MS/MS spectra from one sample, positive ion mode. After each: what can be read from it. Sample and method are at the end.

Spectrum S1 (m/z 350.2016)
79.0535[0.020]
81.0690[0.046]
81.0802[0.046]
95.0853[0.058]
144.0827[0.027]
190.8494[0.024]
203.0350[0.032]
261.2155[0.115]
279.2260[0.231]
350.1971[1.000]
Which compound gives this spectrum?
Low-mass fragments fit 95.0853 C7H11+. Eluted at 1254 s.

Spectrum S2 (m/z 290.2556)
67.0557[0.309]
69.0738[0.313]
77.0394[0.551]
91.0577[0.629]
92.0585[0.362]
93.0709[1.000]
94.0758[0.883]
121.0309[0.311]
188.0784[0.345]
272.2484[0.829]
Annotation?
Composition C20H33O+; not identified further. The selected precursor is its M+1 isotope peak. Eluted at 1259 s.

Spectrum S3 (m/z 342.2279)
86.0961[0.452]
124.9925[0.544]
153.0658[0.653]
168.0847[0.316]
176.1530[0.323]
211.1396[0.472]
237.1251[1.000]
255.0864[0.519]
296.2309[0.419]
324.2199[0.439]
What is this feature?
Losses from the precursor: H2O to 324.2199. Low-mass fragments fit 86.0961 C5H12N+. Eluted at 1260 s.

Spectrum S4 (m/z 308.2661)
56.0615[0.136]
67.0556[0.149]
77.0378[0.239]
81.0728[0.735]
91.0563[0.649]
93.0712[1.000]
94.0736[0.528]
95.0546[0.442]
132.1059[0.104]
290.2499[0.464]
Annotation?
Tentative composition C20H35O2+. The selected precursor is its M+1 isotope peak. Eluted at 1262 s.

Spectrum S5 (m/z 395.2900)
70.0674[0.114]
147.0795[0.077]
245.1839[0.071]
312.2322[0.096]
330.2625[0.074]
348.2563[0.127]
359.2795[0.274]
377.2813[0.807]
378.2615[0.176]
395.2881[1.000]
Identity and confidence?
Losses from the precursor: H2O to 377.2813. Eluted at 1262 s.

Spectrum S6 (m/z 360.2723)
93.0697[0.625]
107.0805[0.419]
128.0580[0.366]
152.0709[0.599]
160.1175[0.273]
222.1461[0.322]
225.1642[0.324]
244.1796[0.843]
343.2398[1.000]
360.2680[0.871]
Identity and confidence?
Low-mass fragments fit 93.0697 C7H9+. Eluted at 1263 s.

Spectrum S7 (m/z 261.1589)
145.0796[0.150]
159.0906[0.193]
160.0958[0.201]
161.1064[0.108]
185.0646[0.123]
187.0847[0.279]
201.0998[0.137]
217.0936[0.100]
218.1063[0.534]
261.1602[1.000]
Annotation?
Ion C15H21N2O2+, likely [M+H]+ of C15H20N2O2; structure open. Eluted at 1264 s.

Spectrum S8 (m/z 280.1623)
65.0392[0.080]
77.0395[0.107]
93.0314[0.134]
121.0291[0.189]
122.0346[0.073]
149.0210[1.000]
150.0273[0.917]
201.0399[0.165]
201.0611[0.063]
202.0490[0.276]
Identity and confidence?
Low-mass fragments fit 77.0395 C6H5+, 65.0392 C5H5+. Eluted at 1264 s.

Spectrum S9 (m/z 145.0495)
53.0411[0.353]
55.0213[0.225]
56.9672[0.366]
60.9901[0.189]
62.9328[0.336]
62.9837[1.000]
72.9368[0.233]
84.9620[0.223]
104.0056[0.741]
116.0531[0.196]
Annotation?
Composition C6H9O4+; not identified further. Some main peaks are unassigned, so the spectrum may be mixed. Eluted at 1265 s.

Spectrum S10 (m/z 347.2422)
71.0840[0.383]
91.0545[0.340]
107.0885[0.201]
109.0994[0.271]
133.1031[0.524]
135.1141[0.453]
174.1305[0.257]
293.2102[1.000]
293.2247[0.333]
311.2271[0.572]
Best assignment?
Losses from the precursor: 3 H2O to 293.2102. Peaks explained: 293.2102 C18H29O3+, 91.0545 C7H7+. Tentative composition C18H35O6+. Eluted at 1265 s.

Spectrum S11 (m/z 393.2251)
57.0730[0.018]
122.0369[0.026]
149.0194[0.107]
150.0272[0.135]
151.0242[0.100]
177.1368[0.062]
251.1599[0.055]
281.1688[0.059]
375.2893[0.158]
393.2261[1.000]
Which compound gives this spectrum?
Tentative composition C20H34NaO6+. The call may need more than this one scan. Eluted at 1269 s.

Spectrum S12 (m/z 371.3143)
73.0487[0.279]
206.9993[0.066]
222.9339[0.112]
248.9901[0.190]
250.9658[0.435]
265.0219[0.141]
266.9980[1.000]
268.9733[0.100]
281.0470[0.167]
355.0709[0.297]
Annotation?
Likely siloxane background ion. Eluted at 1271 s.

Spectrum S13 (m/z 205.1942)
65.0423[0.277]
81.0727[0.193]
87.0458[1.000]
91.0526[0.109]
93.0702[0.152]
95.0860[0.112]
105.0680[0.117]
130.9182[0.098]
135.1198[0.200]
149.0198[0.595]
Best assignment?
Tentative composition C15H25+. The call may need more than this one scan. Some main peaks are unassigned, so the spectrum may be mixed. Eluted at 1272 s.

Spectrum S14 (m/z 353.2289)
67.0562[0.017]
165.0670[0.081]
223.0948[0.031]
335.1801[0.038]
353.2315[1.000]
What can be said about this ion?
Tentative composition C18H34NaO5+. Another ion of the same compound would help confirm this. Eluted at 1273 s.

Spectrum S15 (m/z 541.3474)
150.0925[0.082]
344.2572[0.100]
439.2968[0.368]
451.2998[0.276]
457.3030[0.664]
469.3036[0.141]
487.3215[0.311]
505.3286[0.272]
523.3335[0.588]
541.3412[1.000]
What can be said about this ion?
Losses from the precursor: 2 H2O to 505.3286. Low-mass fragments fit 150.0925 C9H12NO+. Eluted at 1276 s.

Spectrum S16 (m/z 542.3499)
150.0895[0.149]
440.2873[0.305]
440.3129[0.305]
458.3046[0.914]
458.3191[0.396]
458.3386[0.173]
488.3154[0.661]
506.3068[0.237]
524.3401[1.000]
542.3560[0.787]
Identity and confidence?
Losses from the precursor: H2O to 524.3401. Eluted at 1280 s.

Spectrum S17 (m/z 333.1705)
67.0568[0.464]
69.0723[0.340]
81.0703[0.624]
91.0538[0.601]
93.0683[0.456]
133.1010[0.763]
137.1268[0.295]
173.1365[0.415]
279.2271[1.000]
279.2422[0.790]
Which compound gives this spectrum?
Fragment formulas: 133.1010 C10H13+, 91.0538 C7H7+, 81.0703 C6H9+. Tentative composition C19H25O5+. Eluted at 1281 s.

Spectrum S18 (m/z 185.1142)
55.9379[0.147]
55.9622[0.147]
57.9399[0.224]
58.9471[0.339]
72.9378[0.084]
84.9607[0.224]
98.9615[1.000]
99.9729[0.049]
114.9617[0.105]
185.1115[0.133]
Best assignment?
Likely inorganic or metal-containing ion. Eluted at 1282 s.

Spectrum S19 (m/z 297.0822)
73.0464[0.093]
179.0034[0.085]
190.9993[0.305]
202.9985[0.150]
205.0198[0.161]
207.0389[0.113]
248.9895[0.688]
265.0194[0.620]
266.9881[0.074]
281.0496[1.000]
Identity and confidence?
Likely siloxane background ion. Eluted at 1282 s.

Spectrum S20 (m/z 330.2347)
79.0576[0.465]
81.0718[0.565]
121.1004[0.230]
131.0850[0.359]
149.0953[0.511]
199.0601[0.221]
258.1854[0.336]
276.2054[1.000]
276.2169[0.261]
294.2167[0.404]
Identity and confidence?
Losses from the precursor: 3 H2O to 276.2054. Eluted at 1285 s.

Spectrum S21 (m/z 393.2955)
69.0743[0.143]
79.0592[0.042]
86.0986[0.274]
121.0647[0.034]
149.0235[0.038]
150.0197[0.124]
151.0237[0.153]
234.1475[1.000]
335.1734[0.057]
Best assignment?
Ranked ion formulas (unconfirmed): C19H41N2O6+ 0.21. Eluted at 1285 s.

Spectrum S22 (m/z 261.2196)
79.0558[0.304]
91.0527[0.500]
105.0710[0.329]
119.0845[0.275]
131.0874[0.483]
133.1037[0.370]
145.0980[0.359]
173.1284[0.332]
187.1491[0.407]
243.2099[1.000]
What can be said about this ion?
Losses from the precursor: H2O to 243.2099. Eluted at 1288 s.

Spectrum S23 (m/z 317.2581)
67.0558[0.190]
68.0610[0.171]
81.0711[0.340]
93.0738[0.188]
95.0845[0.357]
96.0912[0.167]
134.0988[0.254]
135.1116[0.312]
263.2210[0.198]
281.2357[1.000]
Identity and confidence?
Low-mass fragments fit 81.0711 C6H9+. Eluted at 1288 s.

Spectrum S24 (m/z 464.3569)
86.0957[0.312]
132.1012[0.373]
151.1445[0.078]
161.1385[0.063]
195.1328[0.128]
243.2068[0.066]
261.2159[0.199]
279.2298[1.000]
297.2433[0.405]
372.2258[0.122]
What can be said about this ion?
Low-mass fragments fit 86.0957 C5H12N+. Eluted at 1288 s.

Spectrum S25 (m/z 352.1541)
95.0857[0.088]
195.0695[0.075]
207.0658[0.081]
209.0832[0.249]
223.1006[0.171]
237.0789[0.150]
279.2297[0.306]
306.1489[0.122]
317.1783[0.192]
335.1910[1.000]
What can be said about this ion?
Losses from the precursor: CH2O2 to 306.1489. Low-mass fragments fit 95.0857 C7H11+. Eluted at 1290 s.

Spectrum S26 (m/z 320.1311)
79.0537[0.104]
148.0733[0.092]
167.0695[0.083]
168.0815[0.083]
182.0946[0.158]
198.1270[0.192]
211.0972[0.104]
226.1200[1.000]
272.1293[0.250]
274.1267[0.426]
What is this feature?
Losses from the precursor: CH2O2 to 274.1267, CH4S to 272.1293. Eluted at 1292 s.

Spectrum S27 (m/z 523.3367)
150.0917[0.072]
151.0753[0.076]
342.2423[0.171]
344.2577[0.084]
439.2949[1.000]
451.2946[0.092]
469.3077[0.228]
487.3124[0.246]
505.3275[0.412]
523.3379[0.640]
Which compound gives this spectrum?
Losses from the precursor: H2O to 505.3275, 3 H2O to 469.3077. Ranked ion formulas (unconfirmed): C26H48N2NaO7+ 0.30. Eluted at 1292 s.

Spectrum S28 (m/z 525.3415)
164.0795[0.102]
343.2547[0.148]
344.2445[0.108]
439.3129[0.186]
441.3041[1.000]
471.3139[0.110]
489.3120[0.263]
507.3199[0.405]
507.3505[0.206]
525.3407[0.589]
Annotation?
Losses from the precursor: 3 H2O to 471.3139. Peaks explained: 471.3139 C29H43O5+, 441.3041 C28H41O4+. Tentative composition C29H49O8+. Eluted at 1293 s.

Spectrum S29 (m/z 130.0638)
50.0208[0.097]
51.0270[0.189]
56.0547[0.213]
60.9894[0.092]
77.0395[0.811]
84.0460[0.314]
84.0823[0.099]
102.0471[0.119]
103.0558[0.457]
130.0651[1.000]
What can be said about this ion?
Composition C9H8N+; not identified further. Eluted at 1295 s.

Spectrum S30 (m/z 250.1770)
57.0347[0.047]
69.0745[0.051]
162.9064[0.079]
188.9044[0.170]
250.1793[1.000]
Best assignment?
Composition C13H25NNaO2+; not identified further. Another ion of the same compound would help confirm this. Eluted at 1298 s.

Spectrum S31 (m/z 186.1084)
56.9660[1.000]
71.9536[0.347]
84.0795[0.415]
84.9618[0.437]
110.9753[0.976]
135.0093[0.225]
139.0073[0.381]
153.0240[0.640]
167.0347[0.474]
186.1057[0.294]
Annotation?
Unassigned. Eluted at 1300 s.

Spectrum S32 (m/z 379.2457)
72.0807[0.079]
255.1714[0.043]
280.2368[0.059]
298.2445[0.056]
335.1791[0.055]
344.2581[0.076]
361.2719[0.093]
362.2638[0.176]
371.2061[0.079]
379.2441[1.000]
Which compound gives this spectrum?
Low-mass fragments fit 72.0807 C4H10N+. Eluted at 1303 s.

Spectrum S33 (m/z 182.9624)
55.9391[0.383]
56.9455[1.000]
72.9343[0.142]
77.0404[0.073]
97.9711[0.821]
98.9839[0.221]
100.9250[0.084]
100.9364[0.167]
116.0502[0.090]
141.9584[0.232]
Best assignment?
Likely inorganic or metal-containing ion. Eluted at 1307 s.

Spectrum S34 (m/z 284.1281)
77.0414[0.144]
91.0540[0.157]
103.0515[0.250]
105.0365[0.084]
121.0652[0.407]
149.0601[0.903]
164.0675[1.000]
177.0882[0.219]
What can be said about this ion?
Low-mass fragments fit 91.0540 C7H7+. Ranked ion formulas (unconfirmed): C9H22N3O5S+ 0.22. Eluted at 1307 s.

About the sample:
Source given for the study: vinegar
Acquired on: Agilent 5977B,  TripleTOF5600
Material: commercial vinegar
Dataset: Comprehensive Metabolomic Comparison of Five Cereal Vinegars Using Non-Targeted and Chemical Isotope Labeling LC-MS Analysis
